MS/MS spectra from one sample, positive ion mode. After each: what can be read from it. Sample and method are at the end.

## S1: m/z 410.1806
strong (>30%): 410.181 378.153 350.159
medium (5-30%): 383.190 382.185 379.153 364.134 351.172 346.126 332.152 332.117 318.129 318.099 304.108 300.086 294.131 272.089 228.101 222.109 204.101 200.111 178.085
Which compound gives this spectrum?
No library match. No confident formula. Neutral losses: CO to 382.185, CH4O to 378.153, C2H4O2 to 350.159. Eluted at 3.7 min.

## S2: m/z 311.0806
strong (>30%): 311.082 [C12H15N4O4S+ precursor]
medium (5-30%): 245.103 [C12H13N4O2+] 230.078 [C11H10N4O2+•] 218.024 [C6H8N3O4S+ (piece *S(=O)(=O)Nc1cc(OC)nc(OC)n1)] 156.076 [C6H10N3O2+ (piece *Nc1cc(OC)nc(OC)n1)] 156.013 108.043 [C6H6NO+]
weak (<5%): 309.167 285.062 275.125 246.115 236.037 [C11H10NO3S+] 215.018 173.058 163.071 [C5H11N2O4+] 157.077 155.071 142.061 [C5H8N3O2+] 117.095 101.058 92.051 80.019
Annotation?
Likely Sulfadimethoxine, COc1cc(NS(=O)(=O)c2ccc(N)cc2)nc(OC)n1 (C12H14N4O4S, [M+H]+). Likely class: Benzene and substituted derivatives. Confidence 0.73. Eluted at 3.7 min.
Candidates for C12H14N4O4S [M+H]+, with the chance of each: Sulfadimethoxine, COc1cc(NS(=O)(=O)c2ccc(N)cc2)nc(OC)n1 0.73; sulphamoprine, COc1cc(OC)nc(NS(=O)(=O)c2ccc(N)cc2)n1 0.09; Sulfadoxine, COc1ncnc(NS(=O)(=O)c2ccc(N)cc2)c1OC 0.05; something else 0.13

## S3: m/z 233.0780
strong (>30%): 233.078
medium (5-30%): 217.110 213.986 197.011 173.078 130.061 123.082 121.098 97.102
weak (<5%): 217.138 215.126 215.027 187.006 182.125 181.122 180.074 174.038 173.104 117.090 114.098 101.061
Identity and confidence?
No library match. No confident formula. Low-mass fragments fit 101.061 C5H9O2+, 97.102 C7H13+. Eluted at 3.7 min.

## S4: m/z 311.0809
strong (>30%): 311.081 [C12H15N4O4S+ precursor]
medium (5-30%): 309.167 245.102 [C12H13N4O2+] 156.077 [C6H10N3O2+] 156.016 [C5H4N2O4+•] 108.043
weak (<5%): 295.272 294.218 293.233 293.197 251.181 232.093 218.019 197.130 197.005 192.107 181.085 [C10H13O3+] 173.062 [C8H13O2S+] 157.081 141.086 135.115 101.061 [C5H9O2+]
What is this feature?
[M+H]+ of C12H14N4O4S; best candidate, uncertain: Sulfadimethoxine, COc1cc(NS(=O)(=O)c2ccc(N)cc2)nc(OC)n1. Likely class: Benzene and substituted derivatives. Confidence 0.56. Eluted at 3.7 min.
Candidates for C12H14N4O4S [M+H]+, with the chance of each: Sulfadimethoxine, COc1cc(NS(=O)(=O)c2ccc(N)cc2)nc(OC)n1 0.56; sulphamoprine, COc1cc(OC)nc(NS(=O)(=O)c2ccc(N)cc2)n1 0.13; Sulfadoxine, COc1ncnc(NS(=O)(=O)c2ccc(N)cc2)c1OC 0.12; something else 0.19

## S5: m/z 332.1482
strong (>30%): 149.060 [C9H9O2+ (piece *CCOC(=O)c1ccccc1)]
medium (5-30%): 150.064 105.033 [C7H5O+ benzoyl]
weak (<5%): 330.200 315.132 313.210 291.104 291.021 278.183 209.062 191.177 183.097 175.093 149.096 107.084
What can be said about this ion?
Likely Diethylene glycol dibenzoate, O=C(OCCOCCOC(=O)c1ccccc1)c1ccccc1 (C18H18O5, [M+NH4]+). Likely class: Benzene and substituted derivatives. A better scan would help confirm this. Confidence 0.85. Eluted at 3.7 min.
Candidates for C18H18O5 [M+NH4]+, with the chance of each: Diethylene glycol dibenzoate, O=C(OCCOCCOC(=O)c1ccccc1)c1ccccc1 0.85; something else 0.15

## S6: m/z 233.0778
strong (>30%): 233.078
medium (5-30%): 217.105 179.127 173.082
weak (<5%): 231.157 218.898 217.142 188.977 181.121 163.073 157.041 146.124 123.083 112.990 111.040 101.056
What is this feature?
Tentative composition C11H14NaO4+. This ion alone may not settle the call. Eluted at 3.8 min.

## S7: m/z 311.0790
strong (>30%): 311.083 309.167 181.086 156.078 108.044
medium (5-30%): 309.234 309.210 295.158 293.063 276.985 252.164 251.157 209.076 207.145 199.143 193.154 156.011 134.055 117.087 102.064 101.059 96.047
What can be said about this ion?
[M+H]+ of C12H14N4O4S; best candidate, uncertain: Sulfadimethoxine, COc1cc(NS(=O)(=O)c2ccc(N)cc2)nc(OC)n1. Eluted at 3.8 min.

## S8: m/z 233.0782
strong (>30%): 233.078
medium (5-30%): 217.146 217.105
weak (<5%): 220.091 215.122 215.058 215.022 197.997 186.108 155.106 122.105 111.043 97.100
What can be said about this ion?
Tentative composition C11H14NaO4+. This ion alone may not settle the call. Eluted at 3.8 min.

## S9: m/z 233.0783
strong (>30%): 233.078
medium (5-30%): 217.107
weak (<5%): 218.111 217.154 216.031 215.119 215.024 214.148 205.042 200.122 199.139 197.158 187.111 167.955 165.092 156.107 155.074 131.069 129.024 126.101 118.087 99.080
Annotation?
Tentative composition C11H14NaO4+. This ion alone may not settle the call. Eluted at 3.8 min.

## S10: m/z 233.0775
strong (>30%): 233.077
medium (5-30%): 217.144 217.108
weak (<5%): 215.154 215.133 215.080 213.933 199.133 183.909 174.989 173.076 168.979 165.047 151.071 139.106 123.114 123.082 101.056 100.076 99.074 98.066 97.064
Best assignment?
Tentative composition C11H14NaO4+. This ion alone may not settle the call. Eluted at 3.9 min.

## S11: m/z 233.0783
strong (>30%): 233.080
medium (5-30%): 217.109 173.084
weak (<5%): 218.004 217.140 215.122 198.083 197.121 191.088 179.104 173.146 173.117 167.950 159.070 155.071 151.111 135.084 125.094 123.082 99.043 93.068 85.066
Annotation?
Tentative composition C11H14NaO4+. This ion alone may not settle the call. Eluted at 3.9 min.

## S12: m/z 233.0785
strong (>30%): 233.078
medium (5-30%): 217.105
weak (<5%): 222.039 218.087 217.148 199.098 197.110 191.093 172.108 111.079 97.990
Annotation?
Tentative composition C11H14NaO4+. This ion alone may not settle the call. Eluted at 3.9 min.

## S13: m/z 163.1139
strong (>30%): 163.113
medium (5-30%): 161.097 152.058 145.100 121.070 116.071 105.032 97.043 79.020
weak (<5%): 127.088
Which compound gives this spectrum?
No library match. No confident formula. Eluted at 3.9 min.

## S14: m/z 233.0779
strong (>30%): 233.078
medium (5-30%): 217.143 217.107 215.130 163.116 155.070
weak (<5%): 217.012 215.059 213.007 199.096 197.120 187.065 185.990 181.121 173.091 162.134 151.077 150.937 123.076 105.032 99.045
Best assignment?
Tentative composition C11H14NaO4+. This ion alone may not settle the call. Eluted at 3.9 min.

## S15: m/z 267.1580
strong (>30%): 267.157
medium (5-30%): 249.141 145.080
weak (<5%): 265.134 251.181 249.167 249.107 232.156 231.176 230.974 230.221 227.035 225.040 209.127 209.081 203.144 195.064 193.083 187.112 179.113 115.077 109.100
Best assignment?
Composition C15H23O4+; not identified further. A better scan would help confirm this. Eluted at 4.0 min.

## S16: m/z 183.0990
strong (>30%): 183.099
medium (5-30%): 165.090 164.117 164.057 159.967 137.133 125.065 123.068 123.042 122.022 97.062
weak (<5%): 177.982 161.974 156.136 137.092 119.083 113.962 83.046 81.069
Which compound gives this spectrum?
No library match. No confident formula. Neutral losses: CH2O2 + H2O to 119.083. Eluted at 4.0 min.

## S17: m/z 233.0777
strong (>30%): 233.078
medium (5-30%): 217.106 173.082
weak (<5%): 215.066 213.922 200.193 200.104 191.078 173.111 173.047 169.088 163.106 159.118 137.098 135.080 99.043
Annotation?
Tentative composition C11H14NaO4+. This ion alone may not settle the call. Eluted at 4.0 min.

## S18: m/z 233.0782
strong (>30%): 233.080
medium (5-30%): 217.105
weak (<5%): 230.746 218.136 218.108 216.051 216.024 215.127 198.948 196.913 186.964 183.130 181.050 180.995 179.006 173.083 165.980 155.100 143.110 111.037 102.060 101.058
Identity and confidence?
Tentative composition C11H14NaO4+. This ion alone may not settle the call. Eluted at 4.0 min.

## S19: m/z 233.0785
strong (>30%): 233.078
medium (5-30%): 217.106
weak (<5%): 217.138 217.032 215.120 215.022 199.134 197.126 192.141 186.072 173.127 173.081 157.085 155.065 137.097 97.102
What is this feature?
Tentative composition C11H14NaO4+. This ion alone may not settle the call. Eluted at 4.0 min.

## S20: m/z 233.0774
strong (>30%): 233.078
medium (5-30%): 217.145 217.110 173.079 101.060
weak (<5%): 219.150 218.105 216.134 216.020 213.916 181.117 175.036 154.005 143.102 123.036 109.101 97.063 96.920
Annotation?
Tentative composition C11H14NaO4+. This ion alone may not settle the call. Eluted at 4.1 min.

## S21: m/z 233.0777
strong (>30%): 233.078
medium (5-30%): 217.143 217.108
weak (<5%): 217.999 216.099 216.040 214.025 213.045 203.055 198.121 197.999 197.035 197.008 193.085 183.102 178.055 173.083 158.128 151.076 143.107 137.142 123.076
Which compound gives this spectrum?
Tentative composition C11H14NaO4+. This ion alone may not settle the call. Eluted at 4.1 min.

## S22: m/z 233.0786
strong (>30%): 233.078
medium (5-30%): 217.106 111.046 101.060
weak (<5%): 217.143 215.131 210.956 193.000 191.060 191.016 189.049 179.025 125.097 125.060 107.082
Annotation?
Tentative composition C11H14NaO4+. This ion alone may not settle the call. Eluted at 4.1 min.

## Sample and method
Acquired on: maXis
Preparation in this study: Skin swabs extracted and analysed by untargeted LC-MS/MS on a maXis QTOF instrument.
Run type: pooled QC
Dataset: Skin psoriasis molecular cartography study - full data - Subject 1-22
